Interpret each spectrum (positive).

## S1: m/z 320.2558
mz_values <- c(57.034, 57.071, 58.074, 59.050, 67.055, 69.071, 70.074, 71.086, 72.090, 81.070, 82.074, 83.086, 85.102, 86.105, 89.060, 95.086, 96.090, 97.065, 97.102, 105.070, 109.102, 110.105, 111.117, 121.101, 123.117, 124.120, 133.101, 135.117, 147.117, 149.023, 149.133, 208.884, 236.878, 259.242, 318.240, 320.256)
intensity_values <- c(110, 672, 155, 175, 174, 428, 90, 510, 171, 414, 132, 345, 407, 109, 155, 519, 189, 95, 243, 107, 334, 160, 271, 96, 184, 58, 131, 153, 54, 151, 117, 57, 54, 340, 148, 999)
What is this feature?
Low-mass fragments fit 123.117 C9H15+, 111.117 C8H15+, 109.102 C8H13+, 105.070 C8H9+, 97.102 C7H13+, 97.065 C6H9O+, 95.086 C7H11+, 89.060 C4H9O2+, 85.102 C6H13+, 83.086 C6H11+, 81.070 C6H9+, 71.086 C5H11+, 69.071 C5H9+, 67.055 C5H7+, 59.050 C3H7O+. Formula: undetermined. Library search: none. RT = 2137 s

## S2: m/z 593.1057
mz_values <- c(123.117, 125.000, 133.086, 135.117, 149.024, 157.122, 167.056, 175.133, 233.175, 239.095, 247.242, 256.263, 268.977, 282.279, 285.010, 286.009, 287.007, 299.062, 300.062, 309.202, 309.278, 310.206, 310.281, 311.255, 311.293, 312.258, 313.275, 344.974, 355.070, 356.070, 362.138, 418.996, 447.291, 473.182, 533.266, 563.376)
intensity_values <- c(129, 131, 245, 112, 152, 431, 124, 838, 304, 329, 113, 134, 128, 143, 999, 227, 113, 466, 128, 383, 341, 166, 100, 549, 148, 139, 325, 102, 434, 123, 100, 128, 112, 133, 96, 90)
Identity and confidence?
Low-mass fragments fit 135.117 C10H15+, 123.117 C9H15+. Formula: undetermined. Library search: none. RT = 2137 s

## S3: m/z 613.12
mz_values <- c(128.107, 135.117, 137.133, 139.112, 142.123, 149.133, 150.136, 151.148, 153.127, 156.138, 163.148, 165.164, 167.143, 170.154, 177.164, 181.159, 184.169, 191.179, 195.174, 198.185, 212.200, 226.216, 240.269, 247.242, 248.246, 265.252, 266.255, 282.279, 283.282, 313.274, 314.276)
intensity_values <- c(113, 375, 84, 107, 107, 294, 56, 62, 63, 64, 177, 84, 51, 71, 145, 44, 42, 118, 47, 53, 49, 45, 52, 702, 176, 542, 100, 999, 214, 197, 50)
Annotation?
Low-mass fragments fit 165.164 C12H21+, 151.148 C11H19+, 149.133 C11H17+, 137.133 C10H17+, 135.117 C10H15+, 128.107 C7H14NO+. Formula: undetermined. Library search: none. RT = 2137 s

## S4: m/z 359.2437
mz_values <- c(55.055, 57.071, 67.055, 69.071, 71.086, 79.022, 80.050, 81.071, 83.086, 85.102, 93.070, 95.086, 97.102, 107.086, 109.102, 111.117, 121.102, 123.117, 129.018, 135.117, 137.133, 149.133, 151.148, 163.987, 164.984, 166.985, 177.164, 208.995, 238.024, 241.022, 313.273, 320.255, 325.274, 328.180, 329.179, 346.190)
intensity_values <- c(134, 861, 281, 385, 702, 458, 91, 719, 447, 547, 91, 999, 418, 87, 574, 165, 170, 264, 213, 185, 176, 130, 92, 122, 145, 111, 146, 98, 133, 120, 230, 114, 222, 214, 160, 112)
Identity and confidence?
Low-mass fragments fit 151.148 C11H19+, 137.133 C10H17+, 135.117 C10H15+, 123.117 C9H15+, 121.102 C9H13+, 111.117 C8H15+, 109.102 C8H13+, 107.086 C8H11+, 97.102 C7H13+, 95.086 C7H11+, 93.070 C7H9+, 85.102 C6H13+, 83.086 C6H11+, 81.071 C6H9+, 80.050 C5H6N+, 71.086 C5H11+, 69.071 C5H9+, 67.055 C5H7+, 57.071 C4H9+. Formula: undetermined. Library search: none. RT = 2137 s

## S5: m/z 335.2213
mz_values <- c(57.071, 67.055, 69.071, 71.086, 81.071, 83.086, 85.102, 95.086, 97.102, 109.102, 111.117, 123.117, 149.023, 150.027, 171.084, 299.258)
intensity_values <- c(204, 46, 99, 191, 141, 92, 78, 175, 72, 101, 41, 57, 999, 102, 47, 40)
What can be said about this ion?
Low-mass fragments fit 123.117 C9H15+, 109.102 C8H13+, 97.102 C7H13+, 95.086 C7H11+, 85.102 C6H13+, 83.086 C6H11+, 81.071 C6H9+, 71.086 C5H11+, 69.071 C5H9+. Formula: undetermined. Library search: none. RT = 2139 s

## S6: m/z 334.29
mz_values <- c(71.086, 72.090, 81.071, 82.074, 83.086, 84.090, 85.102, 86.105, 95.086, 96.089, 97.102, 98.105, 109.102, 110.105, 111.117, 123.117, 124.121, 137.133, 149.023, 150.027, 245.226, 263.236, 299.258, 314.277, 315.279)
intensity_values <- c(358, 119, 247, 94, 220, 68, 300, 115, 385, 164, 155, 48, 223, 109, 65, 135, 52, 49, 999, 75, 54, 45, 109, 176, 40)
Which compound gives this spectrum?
Low-mass fragments fit 123.117 C9H15+, 111.117 C8H15+, 109.102 C8H13+, 97.102 C7H13+, 95.086 C7H11+, 85.102 C6H13+, 83.086 C6H11+, 81.071 C6H9+, 71.086 C5H11+. Formula: undetermined. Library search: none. RT = 2139 s

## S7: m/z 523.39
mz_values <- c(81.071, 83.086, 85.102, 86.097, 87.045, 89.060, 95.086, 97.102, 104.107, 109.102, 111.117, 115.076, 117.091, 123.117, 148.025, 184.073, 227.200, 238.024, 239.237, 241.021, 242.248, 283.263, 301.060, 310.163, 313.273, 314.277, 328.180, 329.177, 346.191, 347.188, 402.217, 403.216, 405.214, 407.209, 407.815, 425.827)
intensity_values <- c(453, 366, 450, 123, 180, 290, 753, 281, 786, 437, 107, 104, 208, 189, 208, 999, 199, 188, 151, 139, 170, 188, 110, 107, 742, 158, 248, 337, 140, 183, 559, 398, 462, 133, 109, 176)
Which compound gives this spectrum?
Low-mass fragments fit 123.117 C9H15+, 117.091 C6H13O2+, 115.076 C6H11O2+, 111.117 C8H15+, 109.102 C8H13+, 104.107 C5H14NO+, 97.102 C7H13+, 95.086 C7H11+, 89.060 C4H9O2+, 87.045 C4H7O2+, 86.097 C5H12N+, 85.102 C6H13+, 83.086 C6H11+, 81.071 C6H9+. Formula: undetermined. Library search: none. RT = 2140 s

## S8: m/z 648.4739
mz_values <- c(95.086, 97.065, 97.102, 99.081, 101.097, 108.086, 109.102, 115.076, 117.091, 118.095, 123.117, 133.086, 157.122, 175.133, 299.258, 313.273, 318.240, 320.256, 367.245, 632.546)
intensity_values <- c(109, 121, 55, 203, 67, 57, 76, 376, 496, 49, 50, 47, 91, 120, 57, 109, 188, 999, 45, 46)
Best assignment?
Low-mass fragments fit 117.091 C6H13O2+, 115.076 C6H11O2+, 109.102 C8H13+, 101.097 C6H13O+, 99.081 C6H11O+, 97.102 C7H13+, 97.065 C6H9O+, 95.086 C7H11+. Formula: undetermined. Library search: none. RT = 2141 s

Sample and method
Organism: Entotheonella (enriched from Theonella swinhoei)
Acquired on: Q Exactive
Study: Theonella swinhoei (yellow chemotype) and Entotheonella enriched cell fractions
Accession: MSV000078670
